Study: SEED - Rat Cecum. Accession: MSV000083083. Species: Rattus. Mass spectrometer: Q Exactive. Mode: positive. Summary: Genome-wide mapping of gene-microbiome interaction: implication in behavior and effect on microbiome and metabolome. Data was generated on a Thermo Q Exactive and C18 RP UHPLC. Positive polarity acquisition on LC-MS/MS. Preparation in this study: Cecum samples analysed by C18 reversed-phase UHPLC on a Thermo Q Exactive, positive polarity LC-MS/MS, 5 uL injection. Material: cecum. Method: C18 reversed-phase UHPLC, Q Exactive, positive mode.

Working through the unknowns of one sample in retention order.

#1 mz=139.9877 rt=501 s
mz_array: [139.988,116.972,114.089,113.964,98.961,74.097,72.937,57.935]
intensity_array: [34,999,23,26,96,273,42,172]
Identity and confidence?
Likely inorganic or metal-containing ion. A better scan would help confirm this. Confidence 0.78.

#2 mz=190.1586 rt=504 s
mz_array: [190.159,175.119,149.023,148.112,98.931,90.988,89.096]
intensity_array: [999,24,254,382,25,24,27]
assignment: ["C13H20N+ precursor",null,null,"C10H14N+ (loss of C3H6)",null,null,null]
Identity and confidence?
Ion formula C13H20N+; adduct and structure open. A better scan would help confirm this. Confidence 0.97.

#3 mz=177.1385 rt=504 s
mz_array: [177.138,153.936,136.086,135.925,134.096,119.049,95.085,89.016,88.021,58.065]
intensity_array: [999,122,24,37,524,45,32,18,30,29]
assignment: ["C11H17N2+ precursor",null,null,null,"C9H12N+ (loss of C2H5N)",null,"C7H11+ (loss of C4H6N2)",null,null,"C3H8N+ (loss of C8H9N)"]
What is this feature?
Ion C11H17N2+, likely [M+H]+ of C11H16N2; structure open. Confidence 0.88.
Possible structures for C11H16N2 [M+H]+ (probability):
  0.20 1-(3-Methylphenyl)piperazine, Cc1cccc(N2CCNCC2)c1
  0.05 1-(4-methylphenyl)piperazine, Cc1ccc(N2CCNCC2)cc1
  0.03 Ortho-Methylphenylpiperazine, Cc1ccccc1N1CCNCC1
  0.03 1-methyl-3-phenylpiperazine, CN1CCNC(c2ccccc2)C1
  0.69 something else

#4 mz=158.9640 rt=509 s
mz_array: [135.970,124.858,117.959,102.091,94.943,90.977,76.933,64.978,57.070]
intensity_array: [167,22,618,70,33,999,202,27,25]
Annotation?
Likely inorganic or metal-containing ion. Confidence 0.80.

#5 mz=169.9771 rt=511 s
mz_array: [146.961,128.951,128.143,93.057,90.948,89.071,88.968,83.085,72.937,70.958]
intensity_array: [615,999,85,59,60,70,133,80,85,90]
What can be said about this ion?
Likely inorganic or metal-containing ion. Confidence 0.80.

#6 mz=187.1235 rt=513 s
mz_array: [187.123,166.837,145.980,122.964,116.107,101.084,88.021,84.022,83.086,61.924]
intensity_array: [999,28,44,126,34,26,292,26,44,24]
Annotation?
Fragments with one fitting formula: 83.086 C6H11+.

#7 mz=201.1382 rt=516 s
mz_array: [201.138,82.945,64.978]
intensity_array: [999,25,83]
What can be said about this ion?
Best ion formula, uncertain: C13H17N2+. A better scan would help confirm this.

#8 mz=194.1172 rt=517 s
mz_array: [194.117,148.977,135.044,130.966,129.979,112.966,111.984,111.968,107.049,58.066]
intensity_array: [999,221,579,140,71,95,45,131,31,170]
assignment: ["C11H16NO2+ precursor",null,"C8H7O2+ (loss of C3H9N)",null,null,null,null,null,"C7H7O+ (loss of C4H9NO)","C3H8N+ (loss of C8H8O2)"]
Which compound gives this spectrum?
Ion C11H16NO2+, likely [M]+ of C11H16NO2; structure open. Confidence 0.74.
Possible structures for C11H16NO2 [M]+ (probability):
  0.53 (4-carboxyphenyl)methyl-trimethylazanium, C[N+](C)(C)Cc1ccc(C(=O)O)cc1
  0.47 something else

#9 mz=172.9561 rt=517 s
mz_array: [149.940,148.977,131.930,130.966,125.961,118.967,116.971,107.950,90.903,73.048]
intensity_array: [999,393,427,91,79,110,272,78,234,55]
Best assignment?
Likely inorganic or metal-containing ion. Confidence 0.80.

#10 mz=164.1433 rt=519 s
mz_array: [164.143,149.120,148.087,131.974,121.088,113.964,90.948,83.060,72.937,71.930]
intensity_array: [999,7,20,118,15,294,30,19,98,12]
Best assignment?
Likely inorganic or metal-containing ion. Confidence 0.80.

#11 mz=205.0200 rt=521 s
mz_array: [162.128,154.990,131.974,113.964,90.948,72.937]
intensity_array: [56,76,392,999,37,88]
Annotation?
Likely inorganic or metal-containing ion. Confidence 0.80.

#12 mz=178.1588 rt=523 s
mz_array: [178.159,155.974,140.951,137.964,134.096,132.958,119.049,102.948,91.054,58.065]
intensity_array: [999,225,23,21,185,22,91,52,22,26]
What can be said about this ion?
Best ion formula, uncertain: C12H20N+.

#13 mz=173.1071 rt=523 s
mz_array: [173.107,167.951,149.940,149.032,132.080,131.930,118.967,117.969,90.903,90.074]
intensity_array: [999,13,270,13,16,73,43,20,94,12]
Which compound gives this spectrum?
Likely inorganic or metal-containing ion. Confidence 0.80.

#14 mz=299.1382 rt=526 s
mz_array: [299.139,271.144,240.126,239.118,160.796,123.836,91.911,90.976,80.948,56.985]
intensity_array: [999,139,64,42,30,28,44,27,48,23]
assignment: ["C17H19N2O3+ precursor","C16H19N2O2+ (loss of CO)","C15H16N2O+•","C15H15N2O+ (loss of C2H4O2)",null,null,null,null,null,null]
Best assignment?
Best ion formula, uncertain: C17H19N2O3+. Confidence 0.65.
Possible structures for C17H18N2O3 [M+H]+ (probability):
  0.16 COCC(=Cc1cncc(-c2ccc(CC=O)cn2)c1)OC
  0.84 something else

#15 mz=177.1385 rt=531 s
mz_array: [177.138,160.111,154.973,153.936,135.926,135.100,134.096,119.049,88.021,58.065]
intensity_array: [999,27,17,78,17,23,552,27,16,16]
assignment: ["C11H17N2+ precursor","C11H14N+ (loss of NH3)",null,null,null,null,"C9H12N+ (loss of C2H5N)",null,null,null]
What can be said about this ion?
Ion C11H17N2+, likely [M+H]+ of C11H16N2; structure open. Confidence 0.89.
Possible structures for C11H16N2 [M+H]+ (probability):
  0.20 1-(3-Methylphenyl)piperazine, Cc1cccc(N2CCNCC2)c1
  0.05 1-(4-methylphenyl)piperazine, Cc1ccc(N2CCNCC2)cc1
  0.03 Ortho-Methylphenylpiperazine, Cc1ccccc1N1CCNCC1
  0.03 1-methyl-3-phenylpiperazine, CN1CCNC(c2ccccc2)C1
  0.69 something else
